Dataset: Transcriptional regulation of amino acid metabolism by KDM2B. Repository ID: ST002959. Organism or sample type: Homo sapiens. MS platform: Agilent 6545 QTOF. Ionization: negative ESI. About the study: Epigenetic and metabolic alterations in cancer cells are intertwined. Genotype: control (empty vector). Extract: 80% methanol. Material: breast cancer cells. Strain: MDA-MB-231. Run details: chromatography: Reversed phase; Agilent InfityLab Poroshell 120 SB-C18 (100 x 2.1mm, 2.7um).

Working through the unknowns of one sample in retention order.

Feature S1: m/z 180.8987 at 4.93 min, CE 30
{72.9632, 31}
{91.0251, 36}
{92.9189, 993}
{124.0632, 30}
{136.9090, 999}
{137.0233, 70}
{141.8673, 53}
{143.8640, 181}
Reads as inorganic or metal-containing ion.

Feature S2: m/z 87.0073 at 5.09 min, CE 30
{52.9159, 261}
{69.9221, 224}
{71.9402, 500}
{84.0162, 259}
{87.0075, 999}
Reads as inorganic or metal-containing ion.

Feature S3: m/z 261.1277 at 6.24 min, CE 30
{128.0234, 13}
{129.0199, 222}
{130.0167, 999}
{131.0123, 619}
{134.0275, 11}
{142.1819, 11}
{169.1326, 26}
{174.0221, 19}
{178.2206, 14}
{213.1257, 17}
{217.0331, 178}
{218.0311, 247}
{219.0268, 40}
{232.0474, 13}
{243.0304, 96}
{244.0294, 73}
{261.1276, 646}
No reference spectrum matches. Ranked ion formulas (unconfirmed): C11H21N2O3S- 0.10.

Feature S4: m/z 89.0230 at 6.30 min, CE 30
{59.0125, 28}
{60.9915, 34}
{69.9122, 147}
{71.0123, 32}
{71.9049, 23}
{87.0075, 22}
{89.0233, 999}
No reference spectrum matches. No formula scored well. Neutral losses: H2O to 71.0123, C2H4 to 60.9915, CH2O to 59.0125.

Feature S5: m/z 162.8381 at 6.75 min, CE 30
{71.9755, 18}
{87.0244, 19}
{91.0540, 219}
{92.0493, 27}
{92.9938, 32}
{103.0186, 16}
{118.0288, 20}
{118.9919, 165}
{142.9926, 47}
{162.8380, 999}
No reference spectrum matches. No formula scored well. The spectrum may be mixed.

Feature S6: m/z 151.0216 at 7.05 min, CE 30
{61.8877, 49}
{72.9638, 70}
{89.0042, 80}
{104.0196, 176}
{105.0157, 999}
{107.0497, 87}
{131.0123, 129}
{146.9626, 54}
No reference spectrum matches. No formula scored well. Neutral losses: CH2O2 to 105.0157.

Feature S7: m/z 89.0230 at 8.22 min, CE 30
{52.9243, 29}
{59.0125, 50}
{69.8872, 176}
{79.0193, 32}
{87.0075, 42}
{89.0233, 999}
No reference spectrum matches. No formula scored well. Neutral losses: CH2O to 59.0125.

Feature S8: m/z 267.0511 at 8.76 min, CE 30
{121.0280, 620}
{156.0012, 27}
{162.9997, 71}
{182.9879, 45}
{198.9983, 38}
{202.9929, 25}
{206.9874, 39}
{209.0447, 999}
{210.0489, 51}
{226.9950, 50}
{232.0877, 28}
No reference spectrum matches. Ranked ion formulas (unconfirmed): C12H11O7- 0.94. Top candidate: [M-H]- of C12H12O7. If C12H11O7-: fragment formulas: 209.0447 C10H9O5-, 121.0280 C7H5O2-.

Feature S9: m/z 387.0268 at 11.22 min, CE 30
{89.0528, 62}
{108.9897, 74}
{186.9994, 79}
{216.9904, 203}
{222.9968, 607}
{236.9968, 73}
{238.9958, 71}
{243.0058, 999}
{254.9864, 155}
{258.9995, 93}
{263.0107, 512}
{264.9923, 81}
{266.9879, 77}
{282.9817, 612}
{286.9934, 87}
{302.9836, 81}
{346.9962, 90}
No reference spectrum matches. Ranked ion formulas (unconfirmed): C15H10F3N2O5S- 0.42.

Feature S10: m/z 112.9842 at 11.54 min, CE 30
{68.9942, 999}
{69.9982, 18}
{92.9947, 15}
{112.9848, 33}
C2F3O2-; most likely C2HF3O2 as [M-H]-. No structure assigned. Class: Carboxylic acids and derivatives.
Candidates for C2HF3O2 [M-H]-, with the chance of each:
- Trifluoroacetic acid, O=C(O)C(F)(F)F (30%)
- 2,2-difluoro-2-hydroxyacetyl fluoride, O=C(F)C(O)(F)F (4%)
- something else (66%)
Peaks:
- 68.9942 CF3- (CO2 lost)
- 112.9848 precursor

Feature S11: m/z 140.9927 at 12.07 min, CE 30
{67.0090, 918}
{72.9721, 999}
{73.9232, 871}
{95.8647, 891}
Reads as inorganic or metal-containing ion.

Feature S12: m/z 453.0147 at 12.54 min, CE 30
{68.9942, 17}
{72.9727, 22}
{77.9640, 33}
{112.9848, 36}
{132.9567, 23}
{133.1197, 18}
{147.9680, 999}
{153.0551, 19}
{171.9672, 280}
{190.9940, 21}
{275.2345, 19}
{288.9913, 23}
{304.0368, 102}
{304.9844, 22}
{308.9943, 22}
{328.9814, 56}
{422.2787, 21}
Reads as inorganic or metal-containing ion.

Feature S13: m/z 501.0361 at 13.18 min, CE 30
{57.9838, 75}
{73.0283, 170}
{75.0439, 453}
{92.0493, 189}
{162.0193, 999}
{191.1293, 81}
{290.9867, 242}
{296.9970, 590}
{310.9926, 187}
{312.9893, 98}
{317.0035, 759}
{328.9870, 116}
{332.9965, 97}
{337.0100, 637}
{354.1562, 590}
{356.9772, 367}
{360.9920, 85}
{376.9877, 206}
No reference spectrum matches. No formula scored well.

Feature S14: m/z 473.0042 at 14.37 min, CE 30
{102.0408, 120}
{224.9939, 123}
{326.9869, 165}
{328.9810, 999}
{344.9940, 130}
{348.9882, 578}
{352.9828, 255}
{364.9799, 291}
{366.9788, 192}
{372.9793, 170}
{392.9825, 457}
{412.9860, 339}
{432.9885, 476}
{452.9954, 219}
Reads as metal adduct ion.

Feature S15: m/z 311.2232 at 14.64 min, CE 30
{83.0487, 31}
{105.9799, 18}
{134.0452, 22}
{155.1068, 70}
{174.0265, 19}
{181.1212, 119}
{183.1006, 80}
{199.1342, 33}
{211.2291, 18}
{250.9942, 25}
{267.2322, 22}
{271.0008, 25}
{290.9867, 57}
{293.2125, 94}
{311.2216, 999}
Possibly a dimer of the ion at 155.1068. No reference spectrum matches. No formula scored well. Neutral losses: CO2 to 267.2322.

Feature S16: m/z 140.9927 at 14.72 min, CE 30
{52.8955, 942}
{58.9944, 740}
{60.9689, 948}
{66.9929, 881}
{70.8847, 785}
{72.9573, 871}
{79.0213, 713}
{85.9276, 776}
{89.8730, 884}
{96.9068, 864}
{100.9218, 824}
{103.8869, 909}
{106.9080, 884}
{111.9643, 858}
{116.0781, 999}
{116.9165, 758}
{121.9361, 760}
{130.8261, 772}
Reads as inorganic or metal-containing ion.

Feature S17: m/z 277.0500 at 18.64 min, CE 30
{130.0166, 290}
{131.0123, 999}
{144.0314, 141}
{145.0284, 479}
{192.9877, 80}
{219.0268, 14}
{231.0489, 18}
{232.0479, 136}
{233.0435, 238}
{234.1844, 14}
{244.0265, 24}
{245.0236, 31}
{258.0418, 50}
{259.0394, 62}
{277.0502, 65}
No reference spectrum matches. Ranked ion formulas (unconfirmed): C9H13N2O6S- 0.88. Top candidate: [M-H]- of C9H14N2O6S.

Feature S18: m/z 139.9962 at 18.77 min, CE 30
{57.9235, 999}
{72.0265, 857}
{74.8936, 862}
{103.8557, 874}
Reads as inorganic or metal-containing ion.

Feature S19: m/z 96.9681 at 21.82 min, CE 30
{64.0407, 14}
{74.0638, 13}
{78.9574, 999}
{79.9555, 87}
Reads as inorganic or metal-containing ion.
